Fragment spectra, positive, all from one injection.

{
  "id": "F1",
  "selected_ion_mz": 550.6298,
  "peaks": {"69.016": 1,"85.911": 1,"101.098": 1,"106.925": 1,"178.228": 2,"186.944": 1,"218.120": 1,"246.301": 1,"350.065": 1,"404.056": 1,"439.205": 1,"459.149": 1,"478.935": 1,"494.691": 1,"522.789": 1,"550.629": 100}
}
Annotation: Best ion formula, uncertain: C38H80N+. This scan alone may not settle the call. Collision energy 25.

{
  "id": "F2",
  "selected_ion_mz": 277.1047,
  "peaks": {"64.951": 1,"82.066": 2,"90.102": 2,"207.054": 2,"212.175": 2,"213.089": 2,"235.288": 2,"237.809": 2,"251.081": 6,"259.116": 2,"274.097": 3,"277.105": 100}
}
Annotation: Likely inorganic or metal-containing ion. This scan alone may not settle the call. Confidence 0.78. Collision energy 20.

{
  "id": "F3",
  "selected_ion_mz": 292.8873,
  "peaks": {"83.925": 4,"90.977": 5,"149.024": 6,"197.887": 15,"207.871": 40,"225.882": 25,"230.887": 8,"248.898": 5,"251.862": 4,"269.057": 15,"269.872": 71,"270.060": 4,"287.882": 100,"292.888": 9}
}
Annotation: Likely inorganic or metal-containing ion. Confidence 0.80. Collision energy 20.

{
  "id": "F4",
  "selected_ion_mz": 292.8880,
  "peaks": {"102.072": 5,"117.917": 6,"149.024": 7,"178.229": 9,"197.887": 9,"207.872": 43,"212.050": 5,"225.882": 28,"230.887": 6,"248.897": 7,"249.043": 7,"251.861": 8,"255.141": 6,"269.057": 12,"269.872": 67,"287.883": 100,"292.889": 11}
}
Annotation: Likely inorganic or metal-containing ion. Confidence 0.80. Collision energy 20.

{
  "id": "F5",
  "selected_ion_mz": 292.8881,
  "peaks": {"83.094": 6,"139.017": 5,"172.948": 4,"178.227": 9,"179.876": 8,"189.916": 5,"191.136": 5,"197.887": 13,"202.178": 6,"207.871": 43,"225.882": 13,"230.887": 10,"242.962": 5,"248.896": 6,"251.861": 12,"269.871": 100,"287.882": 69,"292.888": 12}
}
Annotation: Likely inorganic or metal-containing ion. Confidence 0.80. Collision energy 20.

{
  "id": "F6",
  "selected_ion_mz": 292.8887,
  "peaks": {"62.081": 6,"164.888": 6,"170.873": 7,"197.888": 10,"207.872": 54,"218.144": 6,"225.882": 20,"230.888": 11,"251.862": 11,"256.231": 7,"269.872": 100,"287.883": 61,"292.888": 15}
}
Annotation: Likely inorganic or metal-containing ion. Confidence 0.80. Collision energy 20.

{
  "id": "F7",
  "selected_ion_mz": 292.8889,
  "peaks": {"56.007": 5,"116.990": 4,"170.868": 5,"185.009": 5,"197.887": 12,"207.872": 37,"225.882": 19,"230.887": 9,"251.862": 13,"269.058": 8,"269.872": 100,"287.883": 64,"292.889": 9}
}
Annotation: Likely inorganic or metal-containing ion. Confidence 0.80. Collision energy 20.

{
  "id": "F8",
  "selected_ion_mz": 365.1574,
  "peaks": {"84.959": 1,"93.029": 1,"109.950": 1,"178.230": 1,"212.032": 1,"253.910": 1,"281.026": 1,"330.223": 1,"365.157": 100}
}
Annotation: Ion formula C14H30KO8+; adduct and structure open. This ion alone may not settle the call. Collision energy 20.

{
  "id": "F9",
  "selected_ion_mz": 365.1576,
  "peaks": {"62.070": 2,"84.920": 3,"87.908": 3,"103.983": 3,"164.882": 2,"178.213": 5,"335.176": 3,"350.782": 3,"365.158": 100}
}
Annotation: Ion formula C14H30KO8+; adduct and structure open. This ion alone may not settle the call. Collision energy 20.

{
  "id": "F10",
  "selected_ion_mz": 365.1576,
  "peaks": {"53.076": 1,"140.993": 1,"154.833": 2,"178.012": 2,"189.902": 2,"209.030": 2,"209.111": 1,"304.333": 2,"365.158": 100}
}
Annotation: Ion formula C14H30KO8+; adduct and structure open. This ion alone may not settle the call. Collision energy 20.

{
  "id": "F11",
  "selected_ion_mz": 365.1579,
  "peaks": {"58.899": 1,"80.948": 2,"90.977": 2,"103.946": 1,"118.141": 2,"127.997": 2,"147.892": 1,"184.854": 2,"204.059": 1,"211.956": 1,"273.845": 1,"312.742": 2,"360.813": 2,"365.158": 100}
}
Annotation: Ion formula C14H30KO8+; adduct and structure open. This ion alone may not settle the call. Collision energy 20.

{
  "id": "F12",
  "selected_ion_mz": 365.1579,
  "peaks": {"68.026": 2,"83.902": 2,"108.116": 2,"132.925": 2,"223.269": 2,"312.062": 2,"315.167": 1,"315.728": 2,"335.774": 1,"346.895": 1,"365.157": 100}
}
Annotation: Ion formula C14H30KO8+; adduct and structure open. This ion alone may not settle the call. Collision energy 20.

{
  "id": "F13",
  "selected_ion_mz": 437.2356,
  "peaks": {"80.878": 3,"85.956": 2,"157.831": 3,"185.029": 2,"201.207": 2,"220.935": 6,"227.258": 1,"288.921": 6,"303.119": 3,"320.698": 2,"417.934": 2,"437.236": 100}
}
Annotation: Ion formula C18H38NaO10+; adduct and structure open. This ion alone may not settle the call. Collision energy 20.

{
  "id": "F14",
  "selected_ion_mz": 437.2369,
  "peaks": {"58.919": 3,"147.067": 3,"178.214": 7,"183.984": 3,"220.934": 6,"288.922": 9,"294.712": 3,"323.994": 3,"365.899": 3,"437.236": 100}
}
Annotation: Ion formula C18H38NaO10+; adduct and structure open. This ion alone may not settle the call. Collision energy 20.

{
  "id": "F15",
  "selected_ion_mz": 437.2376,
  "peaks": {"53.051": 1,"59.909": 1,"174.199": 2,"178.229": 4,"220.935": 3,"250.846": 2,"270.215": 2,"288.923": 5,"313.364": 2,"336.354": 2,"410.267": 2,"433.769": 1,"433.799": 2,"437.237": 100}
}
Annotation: Best ion formula, uncertain: C18H38NaO10+. This ion alone may not settle the call. Collision energy 20.

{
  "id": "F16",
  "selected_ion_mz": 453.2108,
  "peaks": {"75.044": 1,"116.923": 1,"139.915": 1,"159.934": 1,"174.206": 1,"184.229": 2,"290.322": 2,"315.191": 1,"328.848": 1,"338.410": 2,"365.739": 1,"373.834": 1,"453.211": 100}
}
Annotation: Ion formula C18H38KO10+; adduct and structure open. This ion alone may not settle the call. Collision energy 20.

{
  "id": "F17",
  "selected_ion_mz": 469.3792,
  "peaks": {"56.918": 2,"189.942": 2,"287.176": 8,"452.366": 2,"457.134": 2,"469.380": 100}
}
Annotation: Ranked ion formulas (unconfirmed): C30H49N2O2+ (35% of fragment height). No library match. Collision energy 20.

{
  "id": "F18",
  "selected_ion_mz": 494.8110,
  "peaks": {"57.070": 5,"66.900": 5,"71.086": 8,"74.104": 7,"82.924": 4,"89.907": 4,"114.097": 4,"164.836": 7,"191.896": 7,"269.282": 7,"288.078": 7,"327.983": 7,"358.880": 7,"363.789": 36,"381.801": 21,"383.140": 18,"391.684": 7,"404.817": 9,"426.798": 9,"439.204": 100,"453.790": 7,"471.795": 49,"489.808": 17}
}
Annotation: Likely inorganic or metal-containing ion. Confidence 0.65. Collision energy 20.

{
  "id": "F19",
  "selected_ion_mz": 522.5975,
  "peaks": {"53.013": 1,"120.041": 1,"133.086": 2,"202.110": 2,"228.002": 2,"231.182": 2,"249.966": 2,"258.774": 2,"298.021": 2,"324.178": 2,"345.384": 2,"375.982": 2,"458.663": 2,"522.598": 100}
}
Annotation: Best ion formula, uncertain: C36H76N+. This scan alone may not settle the call. Collision energy 20.

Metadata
Organism listed for the study: Homo sapiens
Title: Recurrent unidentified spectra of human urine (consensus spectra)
